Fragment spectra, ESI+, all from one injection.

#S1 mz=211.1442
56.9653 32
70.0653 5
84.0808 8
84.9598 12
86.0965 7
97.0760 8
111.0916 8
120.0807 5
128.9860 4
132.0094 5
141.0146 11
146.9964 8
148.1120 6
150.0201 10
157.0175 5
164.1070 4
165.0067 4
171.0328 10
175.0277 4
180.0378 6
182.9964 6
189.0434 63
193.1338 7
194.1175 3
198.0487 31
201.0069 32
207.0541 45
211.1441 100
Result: Assigned ions: 111.0916 C6H11N2+, 97.0760 C5H9N2+. The ion is C11H19N2O2+. Much of the strong signal is not assigned to this ion. Observed at 105 s.

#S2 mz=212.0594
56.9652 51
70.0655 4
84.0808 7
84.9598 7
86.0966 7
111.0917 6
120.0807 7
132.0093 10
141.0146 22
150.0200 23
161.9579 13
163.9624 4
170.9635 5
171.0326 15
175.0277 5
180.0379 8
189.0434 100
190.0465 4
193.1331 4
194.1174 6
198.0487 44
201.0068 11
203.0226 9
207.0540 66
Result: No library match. Formula: undetermined. Fragments with one fitting formula: 120.0807 C8H10N+, 86.0966 C5H12N+, 84.0808 C5H10N+. Observed at 98 s.

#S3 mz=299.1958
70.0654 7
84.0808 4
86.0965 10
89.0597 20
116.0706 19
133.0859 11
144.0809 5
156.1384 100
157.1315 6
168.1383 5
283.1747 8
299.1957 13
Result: Tentative composition C15H27N2O4+. Class: Carboxylic acids and derivatives. Estimated probability 0.64. Observed at 99 s.

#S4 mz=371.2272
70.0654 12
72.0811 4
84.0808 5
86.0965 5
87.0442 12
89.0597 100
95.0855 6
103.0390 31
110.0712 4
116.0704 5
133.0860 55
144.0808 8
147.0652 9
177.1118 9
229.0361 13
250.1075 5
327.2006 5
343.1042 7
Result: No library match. Formula: undetermined. Fragments with one fitting formula: 103.0390 C4H7O3+, 89.0597 C4H9O2+, 70.0654 C4H8N+. Observed at 103 s.

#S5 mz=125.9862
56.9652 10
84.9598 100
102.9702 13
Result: Reads as calcium adduct ion (CaC3H4NO2+). Estimated probability 0.65. Observed at 100 s.

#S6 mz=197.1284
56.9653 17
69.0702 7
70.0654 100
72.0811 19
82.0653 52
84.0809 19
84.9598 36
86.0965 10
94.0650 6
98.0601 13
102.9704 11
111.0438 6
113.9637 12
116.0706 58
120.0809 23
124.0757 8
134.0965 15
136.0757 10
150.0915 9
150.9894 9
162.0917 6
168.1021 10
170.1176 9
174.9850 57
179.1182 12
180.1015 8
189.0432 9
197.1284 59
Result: Ion C10H17N2O2+, likely [M+H]+ of C10H16N2O2; structure open. Estimated probability 0.71. Observed at 101 s.

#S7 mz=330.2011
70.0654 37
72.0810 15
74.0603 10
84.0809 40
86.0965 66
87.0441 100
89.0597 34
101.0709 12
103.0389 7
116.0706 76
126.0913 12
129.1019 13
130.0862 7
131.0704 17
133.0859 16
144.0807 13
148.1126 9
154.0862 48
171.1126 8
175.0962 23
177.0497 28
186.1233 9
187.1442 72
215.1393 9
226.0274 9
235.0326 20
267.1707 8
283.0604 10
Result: Tentative composition C15H28N3O5+. This scan alone may not settle the call. Estimated probability 0.66. Observed at 102 s.

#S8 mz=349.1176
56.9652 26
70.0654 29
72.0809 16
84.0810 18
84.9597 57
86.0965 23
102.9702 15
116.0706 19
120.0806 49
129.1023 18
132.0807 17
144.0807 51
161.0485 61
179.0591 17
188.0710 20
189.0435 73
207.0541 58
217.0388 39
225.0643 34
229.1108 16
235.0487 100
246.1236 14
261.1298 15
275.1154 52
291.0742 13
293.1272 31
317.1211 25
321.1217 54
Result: Reads as calcium adduct ion (CaC13H25O8+). Estimated probability 0.61. Observed at 98 s.

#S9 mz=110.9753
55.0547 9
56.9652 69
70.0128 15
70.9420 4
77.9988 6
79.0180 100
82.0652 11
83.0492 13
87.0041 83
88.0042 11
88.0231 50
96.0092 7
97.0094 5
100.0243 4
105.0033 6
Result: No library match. Formula: undetermined. Observed at 97 s.

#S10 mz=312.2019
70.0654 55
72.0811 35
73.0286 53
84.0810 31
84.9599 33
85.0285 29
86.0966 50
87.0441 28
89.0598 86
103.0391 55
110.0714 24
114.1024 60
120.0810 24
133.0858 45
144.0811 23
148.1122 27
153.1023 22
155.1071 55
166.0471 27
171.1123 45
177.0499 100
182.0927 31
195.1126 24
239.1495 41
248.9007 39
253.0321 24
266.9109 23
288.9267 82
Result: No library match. Formula: undetermined. Fragments with one fitting formula: 114.1024 C5H12N3+, 89.0598 C4H9O2+, 70.0654 C4H8N+. Observed at 102 s.

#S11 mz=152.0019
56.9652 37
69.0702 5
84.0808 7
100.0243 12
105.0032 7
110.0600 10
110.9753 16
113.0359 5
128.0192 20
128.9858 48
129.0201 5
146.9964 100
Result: Reads as metal adduct ion. Estimated probability 0.70. Observed at 98 s.

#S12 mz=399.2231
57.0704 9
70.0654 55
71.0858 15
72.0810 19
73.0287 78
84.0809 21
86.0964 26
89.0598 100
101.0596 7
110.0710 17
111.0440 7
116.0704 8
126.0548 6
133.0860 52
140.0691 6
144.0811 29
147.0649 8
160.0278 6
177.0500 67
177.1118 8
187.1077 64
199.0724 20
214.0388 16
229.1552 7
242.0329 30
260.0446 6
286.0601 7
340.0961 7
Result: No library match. Formula: undetermined. Fragments with one fitting formula: 89.0598 C4H9O2+, 73.0287 C3H5O2+, 70.0654 C4H8N+. Observed at 102 s.

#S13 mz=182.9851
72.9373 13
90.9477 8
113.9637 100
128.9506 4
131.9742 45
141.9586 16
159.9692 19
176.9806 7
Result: Reads as inorganic or metal-containing ion. Estimated probability 0.80. Observed at 104 s.

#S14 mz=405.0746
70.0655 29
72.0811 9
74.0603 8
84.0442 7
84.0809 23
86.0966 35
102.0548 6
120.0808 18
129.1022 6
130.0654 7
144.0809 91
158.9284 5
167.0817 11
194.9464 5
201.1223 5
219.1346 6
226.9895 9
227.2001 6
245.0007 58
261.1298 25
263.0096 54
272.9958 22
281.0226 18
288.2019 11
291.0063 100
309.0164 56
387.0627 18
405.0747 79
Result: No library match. Candidate ion formulas, none certain: C18H17N2O7S+ 0.73. The first would be C18H16N2O7S as [M+H]+. Under C18H17N2O7S+: main product ions: 291.0063 C12H7N2O5S+, 144.0809 C10H10N+. Observed at 102 s.

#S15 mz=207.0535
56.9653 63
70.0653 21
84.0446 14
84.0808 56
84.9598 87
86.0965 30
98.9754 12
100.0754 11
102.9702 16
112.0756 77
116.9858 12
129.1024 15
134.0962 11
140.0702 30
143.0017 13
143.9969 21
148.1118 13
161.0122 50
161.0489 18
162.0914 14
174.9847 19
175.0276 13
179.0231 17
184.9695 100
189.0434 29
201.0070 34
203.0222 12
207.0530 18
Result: Reads as calcium adduct ion (CaC6H15O5+). Estimated probability 0.53. Observed at 98 s.

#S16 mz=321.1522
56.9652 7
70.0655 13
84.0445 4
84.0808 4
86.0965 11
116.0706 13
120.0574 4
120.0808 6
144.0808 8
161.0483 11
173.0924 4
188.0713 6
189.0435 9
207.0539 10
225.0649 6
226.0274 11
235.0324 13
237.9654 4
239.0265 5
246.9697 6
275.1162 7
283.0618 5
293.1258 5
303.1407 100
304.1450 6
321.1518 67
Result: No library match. Formula: undetermined. Fragments with one fitting formula: 116.0706 C5H10NO2+, 86.0965 C5H12N+, 70.0655 C4H8N+. Observed at 104 s.

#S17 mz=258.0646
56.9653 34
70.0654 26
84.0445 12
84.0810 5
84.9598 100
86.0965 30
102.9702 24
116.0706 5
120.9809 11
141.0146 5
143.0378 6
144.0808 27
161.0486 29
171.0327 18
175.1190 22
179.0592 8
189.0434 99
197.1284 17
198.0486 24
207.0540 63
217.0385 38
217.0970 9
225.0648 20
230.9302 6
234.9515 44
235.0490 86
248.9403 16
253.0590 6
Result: Reads as calcium adduct ion (CaC9H16NO5+). Estimated probability 0.54. Observed at 100 s.

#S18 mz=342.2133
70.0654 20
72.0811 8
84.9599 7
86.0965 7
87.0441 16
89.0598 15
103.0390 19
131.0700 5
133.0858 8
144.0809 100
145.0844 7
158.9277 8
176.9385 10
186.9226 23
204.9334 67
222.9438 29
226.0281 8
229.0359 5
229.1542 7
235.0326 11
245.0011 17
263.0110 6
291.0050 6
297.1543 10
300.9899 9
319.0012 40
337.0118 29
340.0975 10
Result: Tentative composition C14H32NO8+. This scan alone may not settle the call. Much of the strong signal is not assigned to this ion. Observed at 100 s.

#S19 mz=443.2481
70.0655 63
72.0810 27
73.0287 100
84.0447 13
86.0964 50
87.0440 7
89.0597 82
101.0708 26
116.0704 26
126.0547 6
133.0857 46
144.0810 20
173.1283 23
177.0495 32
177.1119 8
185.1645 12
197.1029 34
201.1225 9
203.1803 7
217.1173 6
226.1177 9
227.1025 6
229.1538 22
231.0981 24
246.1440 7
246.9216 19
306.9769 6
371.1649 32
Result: Ion C20H35N4O7+, likely [M+H]+ of C20H34N4O7; structure open. This scan alone may not settle the call. Estimated probability 0.88. Observed at 103 s.

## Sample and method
Organism: Homo sapiens
MS platform: Q Exactive
Study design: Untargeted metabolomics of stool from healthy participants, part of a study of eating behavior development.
Extract: ethanol-water (9:1)
Material: stool
Method: C18 RP-UHPLC, Q Exactive, positive mode
Clinical group: healthy
Project: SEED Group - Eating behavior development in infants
